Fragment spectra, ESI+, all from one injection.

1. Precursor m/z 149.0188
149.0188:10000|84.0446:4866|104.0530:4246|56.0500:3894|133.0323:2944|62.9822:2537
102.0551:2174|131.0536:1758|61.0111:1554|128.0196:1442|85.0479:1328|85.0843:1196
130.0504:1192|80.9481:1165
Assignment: No formula scored well. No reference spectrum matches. RT = 0.4 min

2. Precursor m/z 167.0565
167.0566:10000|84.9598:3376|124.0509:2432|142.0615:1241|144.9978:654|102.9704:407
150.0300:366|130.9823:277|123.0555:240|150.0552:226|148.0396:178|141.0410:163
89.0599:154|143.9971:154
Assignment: Likely formula C6H6N4O2 ([M+H]+, ion C6H7N4O2+). RT = 0.4 min

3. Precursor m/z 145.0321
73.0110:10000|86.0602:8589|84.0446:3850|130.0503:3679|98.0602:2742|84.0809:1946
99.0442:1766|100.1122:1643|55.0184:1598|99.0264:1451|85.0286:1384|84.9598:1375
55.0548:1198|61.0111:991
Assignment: Precursor loses CH2O2 to 99.0264. By mass alone: 99.0442 C5H7O2+, 85.0286 C4H5O2+, 84.0446 C4H6NO+, 55.0548 C4H7+, 55.0184 C3H3O+. Commonly read as 84.0446 (glutamate or glutamine fragment), though other structures fit. No formula scored well. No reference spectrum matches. RT = 0.4 min

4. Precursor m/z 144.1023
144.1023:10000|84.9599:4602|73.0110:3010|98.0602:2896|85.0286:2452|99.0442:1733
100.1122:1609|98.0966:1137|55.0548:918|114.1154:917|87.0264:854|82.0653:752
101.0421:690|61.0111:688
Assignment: Ion formula probably C7H14NO2+. RT = 0.4 min.
Fragment ions: 55.0548 = C4H7+ loss of C3H7NO2; 82.0653 = C5H8N+ loss of C2H6O2; 85.0286 = C4H5O2+ loss of C3H9N; 98.0602 = C5H8NO+ loss of C2H6O; 98.0966 = C6H12N+ loss of CH2O2; 99.0442 = C5H7O2+ loss of C2H7N; 100.1122 = C6H14N+ loss of CO2; 144.1023 = precursor

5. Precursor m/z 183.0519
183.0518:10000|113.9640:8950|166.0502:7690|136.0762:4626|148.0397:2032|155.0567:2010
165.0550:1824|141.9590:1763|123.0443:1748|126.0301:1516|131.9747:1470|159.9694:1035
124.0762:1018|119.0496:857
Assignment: Ion formula probably C6H7N4O3+. Much of the strong signal is not assigned to this ion. RT = 0.5 min

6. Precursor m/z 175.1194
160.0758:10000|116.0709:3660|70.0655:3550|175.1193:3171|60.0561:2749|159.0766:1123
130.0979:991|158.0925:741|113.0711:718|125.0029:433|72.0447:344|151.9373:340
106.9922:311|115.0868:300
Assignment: The ion is C6H15N4O2+. RT = 0.5 min

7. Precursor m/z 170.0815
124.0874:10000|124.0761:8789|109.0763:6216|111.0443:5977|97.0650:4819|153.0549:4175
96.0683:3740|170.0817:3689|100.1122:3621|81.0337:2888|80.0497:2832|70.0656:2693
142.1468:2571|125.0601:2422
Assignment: Ion formula probably C8H12NO3+. RT = 0.5 min.
Fragment ions: 70.0656 = C4H8N+; 80.0497 = C5H6N+ loss of C3H6O3; 81.0337 = C5H5O+ loss of C3H7NO2; 97.0650 = C6H9O+ loss of C2H3NO2; 111.0443 = C6H7O2+ loss of C2H5NO; 124.0761 = C7H10NO+ loss of CH2O2; 125.0601 = C7H9O2+ loss of CH3NO; 153.0549 = C8H9O3+ loss of NH3; 170.0817 = precursor

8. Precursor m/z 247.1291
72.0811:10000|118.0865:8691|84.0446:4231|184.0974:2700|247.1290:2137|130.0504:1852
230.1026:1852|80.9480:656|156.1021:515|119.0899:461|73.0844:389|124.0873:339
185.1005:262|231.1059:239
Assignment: [M+H]+ of C10H18N2O5, probably gamma-glutamylvaline, CC(C)C(NC(=O)CCC(N)C(=O)O)C(=O)O. RT = 0.5 min.
Possible structures for C10H18N2O5 [M+H]+ (probability): gamma-glutamylvaline, CC(C)C(NC(=O)CCC(N)C(=O)O)C(=O)O, p=70%; 2-amino-5-[[(1S)-1-carboxybutyl]amino]-5-oxopentanoic acid, CCCC(NC(=O)CCC(N)C(=O)O)C(=O)O, p=4%; something else, p=26%
Fragment ions: 72.0811 = C4H10N+ valine immonium; 84.0446 = C4H6NO+; 118.0865 = C5H12NO2+ from *NC(C(=O)O)C(C)C; 130.0504 = C5H8NO3+ from *C(=O)CCC(N)C(=O)O; 156.1021 = C8H14NO2+ loss of C2H5NO3; 184.0974 = C9H14NO3+ loss of CH5NO2; 230.1026 = C10H16NO5+ loss of NH3; 247.1290 = precursor

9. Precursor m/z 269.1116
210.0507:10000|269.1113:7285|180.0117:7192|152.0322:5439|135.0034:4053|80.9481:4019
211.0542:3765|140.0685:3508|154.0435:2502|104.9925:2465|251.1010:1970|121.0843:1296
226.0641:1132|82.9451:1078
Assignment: Ion formula probably C10H18N2NaO5+. This scan alone may not settle the call. RT = 0.5 min.
Fragment ions: 135.0034 = C2H3N2O5+; 140.0685 = C5H11NNaO2+; 152.0322 = C5H7NNaO3+; 251.1010 = C10H16N2NaO4+ loss of H2O; 269.1113 = precursor

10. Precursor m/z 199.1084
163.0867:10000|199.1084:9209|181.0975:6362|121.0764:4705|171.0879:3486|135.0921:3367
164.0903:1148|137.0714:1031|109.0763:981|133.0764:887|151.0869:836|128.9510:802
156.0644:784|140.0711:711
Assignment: Likely formula C9H14N2O3 ([M+H]+, ion C9H15N2O3+). RT = 0.5 min.
Possible structures for C9H14N2O3 [M+H]+ (probability): 2-Methyl-3-(2',3',4'-trihydroxybutyl)pyrazine, Cc1nccnc1CC(O)C(O)CO, p=25%; 4-(6-methylpyrazin-2-yl)butane-1,2,3-triol, Cc1cncc(CC(O)C(O)CO)n1, p=17%; something else, p=58%
Fragment ions: 109.0763 = C6H9N2+ loss of C3H6O3; 121.0764 = C7H9N2+ loss of C2H6O3; 133.0764 = C8H9N2+ loss of CH6O3; 135.0921 = C8H11N2+ loss of CH2O2 + H2O; 137.0714 = C7H9N2O+ loss of C2H6O2; 140.0711 = C7H10NO2+ loss of C2H5NO; 151.0869 = C8H11N2O+ loss of CH4O2; 163.0867 = C9H11N2O+ loss of 2 H2O; 181.0975 = C9H13N2O2+ loss of H2O; 199.1084 = precursor

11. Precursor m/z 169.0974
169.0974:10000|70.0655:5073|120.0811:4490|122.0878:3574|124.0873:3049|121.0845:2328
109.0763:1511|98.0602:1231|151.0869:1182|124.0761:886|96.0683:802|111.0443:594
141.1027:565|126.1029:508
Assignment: The ion is C8H13N2O2+. RT = 0.5 min

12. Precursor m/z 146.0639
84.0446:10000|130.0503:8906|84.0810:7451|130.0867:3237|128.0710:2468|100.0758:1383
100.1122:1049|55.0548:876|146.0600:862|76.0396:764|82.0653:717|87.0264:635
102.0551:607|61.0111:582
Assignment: Ion formula probably C6H12NOS+. RT = 0.5 min.
Possible structures for C6H11NOS [M+H]+ (probability): 5-methylsulfinylpentyl nitrile, C[S+]([O-])CCCCC#N, p=13%; something else, p=87%
Fragment ions: 55.0548 = C4H7+ loss of C2H5NOS; 61.0111 = C2H5S+ loss of C4H7NO; 82.0653 = C5H8N+ loss of CH4OS; 84.0446 = C4H6NO+ loss of C2H6S; 84.0810 = C5H10N+ loss of CH2OS; 87.0264 = C4H7S+ loss of C2H5NO; 100.0758 = C5H10NO+ loss of CH2S

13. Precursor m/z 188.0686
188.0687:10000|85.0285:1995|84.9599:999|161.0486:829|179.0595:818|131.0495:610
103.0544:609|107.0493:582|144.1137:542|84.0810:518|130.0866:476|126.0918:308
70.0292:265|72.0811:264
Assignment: [M+Na]+ of C9H11NO2, probably Phenylalanine, NC(Cc1ccccc1)C(=O)O. Another ion of the same compound would help confirm this. RT = 0.5 min.
Fragment ions: 70.0292 = C3H4NO+; 84.0810 = C5H10N+; 85.0285 = C4H5O2+; 103.0544 = C8H7+ loss of CH4NNaO2; 107.0493 = C7H7O+ loss of C2H4NNaO; 131.0495 = C9H7O+ loss of H4NNaO; 188.0687 = precursor

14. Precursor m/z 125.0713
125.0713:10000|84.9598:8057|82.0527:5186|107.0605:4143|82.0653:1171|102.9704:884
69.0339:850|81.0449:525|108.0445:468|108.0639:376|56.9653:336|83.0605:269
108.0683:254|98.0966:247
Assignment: Likely formula C6H8N2O ([M+H]+, ion C6H9N2O+). RT = 0.5 min.
Possible structures for C6H8N2O [M+H]+ (probability): 2,4-diaminophenol, Nc1ccc(O)c(N)c1, p=40%; 2-(1H-pyrrol-2-ylamino)acetaldehyde, O=CCNc1ccc[nH]1, p=22%; 3-(1H-imidazol-5-yl)prop-1-en-1-ol, OC=CCc1cnc[nH]1, p=6%; 2-(1H-pyrrol-3-ylamino)acetaldehyde, O=CCNc1cc[nH]c1, p=5%; something else, p=27%
Fragment ions: 69.0339 = C4H5O+ loss of C2H4N2; 81.0449 = C4H5N2+ loss of C2H4O; 82.0653 = C5H8N+ loss of HNCO; 107.0605 = C6H7N2+ loss of H2O; 108.0445 = C6H6NO+ loss of NH3; 125.0713 = precursor

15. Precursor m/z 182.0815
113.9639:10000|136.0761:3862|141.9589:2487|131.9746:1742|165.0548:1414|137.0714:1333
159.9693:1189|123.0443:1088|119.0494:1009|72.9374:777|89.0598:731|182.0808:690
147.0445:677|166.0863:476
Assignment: The ion is C9H12NO3+. Much of the strong signal is not assigned to this ion. RT = 0.5 min

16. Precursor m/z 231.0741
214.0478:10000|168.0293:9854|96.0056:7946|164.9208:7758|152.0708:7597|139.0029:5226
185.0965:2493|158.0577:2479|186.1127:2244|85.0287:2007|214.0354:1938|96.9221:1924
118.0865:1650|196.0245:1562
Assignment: Precursor loses NH3 to 214.0478. By mass alone: 152.0708 C8H10NO2+, 118.0865 C5H12NO2+, 85.0287 C4H5O2+. Formula candidates: C10H12N2NaO3+ (score 0.38, explains 70%); C5H16N2O6P+ (score 0.24, explains 67%). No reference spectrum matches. RT = 0.5 min

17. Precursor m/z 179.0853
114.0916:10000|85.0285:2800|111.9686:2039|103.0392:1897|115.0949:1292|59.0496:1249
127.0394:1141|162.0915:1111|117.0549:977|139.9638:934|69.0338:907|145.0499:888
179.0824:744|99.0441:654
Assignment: By mass alone: 114.0916 C6H12NO+, 59.0496 C3H7O+. Formula candidates: C6H15N2O2S+ (score 0.31, explains 45%). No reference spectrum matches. RT = 0.6 min

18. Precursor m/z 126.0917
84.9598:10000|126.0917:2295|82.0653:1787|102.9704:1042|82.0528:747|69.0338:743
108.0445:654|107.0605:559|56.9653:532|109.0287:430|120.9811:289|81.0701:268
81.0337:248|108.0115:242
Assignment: The ion is C7H12NO+. This scan alone may not settle the call. Much of the strong signal is not assigned to this ion. RT = 0.6 min

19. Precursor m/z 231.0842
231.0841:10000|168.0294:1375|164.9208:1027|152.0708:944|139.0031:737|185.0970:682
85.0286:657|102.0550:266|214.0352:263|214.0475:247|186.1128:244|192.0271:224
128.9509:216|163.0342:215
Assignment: By mass alone: 152.0708 C8H10NO2+, 102.0550 C4H8NO2+. No formula scored well. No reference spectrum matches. RT = 0.6 min

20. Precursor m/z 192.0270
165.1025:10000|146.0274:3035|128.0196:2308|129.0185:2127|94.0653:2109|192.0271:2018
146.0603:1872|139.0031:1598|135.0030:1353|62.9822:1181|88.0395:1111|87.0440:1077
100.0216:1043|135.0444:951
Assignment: The ion is C7H7NNaO4+. Another ion of the same compound would help confirm this. Much of the strong signal is not assigned to this ion. RT = 0.6 min

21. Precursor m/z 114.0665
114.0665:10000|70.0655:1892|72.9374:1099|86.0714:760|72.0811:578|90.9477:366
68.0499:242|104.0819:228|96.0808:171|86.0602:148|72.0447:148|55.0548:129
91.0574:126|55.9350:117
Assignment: Ion formula probably C4H8N3O+. RT = 0.6 min

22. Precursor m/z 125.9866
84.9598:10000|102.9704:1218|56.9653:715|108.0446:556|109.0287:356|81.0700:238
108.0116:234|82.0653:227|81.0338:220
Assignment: Probably not a sample metabolite as such: calcium adduct ion, CaC3H4NO2+. RT = 0.6 min

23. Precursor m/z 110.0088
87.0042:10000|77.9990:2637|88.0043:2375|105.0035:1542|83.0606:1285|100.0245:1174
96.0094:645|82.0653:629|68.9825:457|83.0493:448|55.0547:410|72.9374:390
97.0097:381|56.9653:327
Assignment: Probably not a sample metabolite as such: magnesium adduct ion, MgC3H4NO2+. RT = 0.6 min

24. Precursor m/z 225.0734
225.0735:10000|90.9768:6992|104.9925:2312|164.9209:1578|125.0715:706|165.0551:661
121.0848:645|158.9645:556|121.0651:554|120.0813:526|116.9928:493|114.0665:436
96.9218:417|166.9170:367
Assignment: The ion is C9H14NaO5+. Another ion of the same compound would help confirm this. RT = 0.7 min

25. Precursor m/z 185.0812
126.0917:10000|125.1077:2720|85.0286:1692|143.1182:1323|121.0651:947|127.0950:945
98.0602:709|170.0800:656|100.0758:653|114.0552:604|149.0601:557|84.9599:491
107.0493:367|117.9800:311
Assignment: The ion is C9H13O4+. This scan alone may not settle the call. Much of the strong signal is not assigned to this ion. RT = 0.7 min

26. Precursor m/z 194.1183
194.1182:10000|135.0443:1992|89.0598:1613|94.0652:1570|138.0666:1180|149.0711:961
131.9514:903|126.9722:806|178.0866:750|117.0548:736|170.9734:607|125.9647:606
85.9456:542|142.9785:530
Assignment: Ion formula probably C11H16NO2+. This scan alone may not settle the call. RT = 0.7 min

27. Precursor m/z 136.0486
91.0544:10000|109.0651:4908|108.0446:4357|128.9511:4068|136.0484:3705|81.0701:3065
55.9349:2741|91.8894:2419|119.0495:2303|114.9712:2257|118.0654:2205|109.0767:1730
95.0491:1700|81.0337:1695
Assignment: By mass alone: 81.0701 C6H9+. No formula scored well. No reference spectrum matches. RT = 0.7 min

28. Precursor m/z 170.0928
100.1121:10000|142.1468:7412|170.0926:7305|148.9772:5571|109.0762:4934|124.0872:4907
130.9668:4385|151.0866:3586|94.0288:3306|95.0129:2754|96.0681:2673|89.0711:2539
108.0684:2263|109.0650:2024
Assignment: Likely formula C7H11N3O2 ([M+H]+, ion C7H12N3O2+). RT = 0.7 min

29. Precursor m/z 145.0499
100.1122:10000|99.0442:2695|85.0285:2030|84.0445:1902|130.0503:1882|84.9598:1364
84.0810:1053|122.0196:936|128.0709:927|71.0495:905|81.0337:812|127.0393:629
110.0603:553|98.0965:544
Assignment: Precursor loses CH2O2 to 99.0442, C2H4O2 to 85.0285. By mass alone: 127.0393 C6H7O3+, 110.0603 C6H8NO+, 99.0442 C5H7O2+, 85.0285 C4H5O2+, 84.0445 C4H6NO+, 81.0337 C5H5O+, 71.0495 C4H7O+. Commonly read as 84.0445 (glutamate or glutamine fragment), though other structures fit. No formula scored well. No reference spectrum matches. RT = 0.7 min

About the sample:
Source: Homo sapiens
Instrument: Q Exactive
Study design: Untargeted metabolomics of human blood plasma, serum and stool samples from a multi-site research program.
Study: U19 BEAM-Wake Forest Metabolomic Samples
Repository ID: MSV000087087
